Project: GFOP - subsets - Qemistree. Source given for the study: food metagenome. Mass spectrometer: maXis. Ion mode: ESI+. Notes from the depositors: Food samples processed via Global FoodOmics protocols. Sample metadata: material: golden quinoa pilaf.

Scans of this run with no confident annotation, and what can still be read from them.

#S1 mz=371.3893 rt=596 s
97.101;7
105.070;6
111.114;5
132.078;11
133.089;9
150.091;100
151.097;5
The ion is C24H51O2+. A better scan would help confirm this. Some main peaks are unassigned, so the spectrum may be mixed.

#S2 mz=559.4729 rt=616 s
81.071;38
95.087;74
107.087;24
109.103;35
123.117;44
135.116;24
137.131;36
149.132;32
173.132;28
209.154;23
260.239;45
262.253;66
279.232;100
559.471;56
Low-mass fragments fit 173.132 C13H17+, 149.132 C11H17+, 135.116 C10H15+, 123.117 C9H15+.

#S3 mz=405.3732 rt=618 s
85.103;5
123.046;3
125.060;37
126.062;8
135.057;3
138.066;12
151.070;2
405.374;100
Low-mass fragments fit 138.066 C6H8N3O+, 125.060 C7H9O2+.
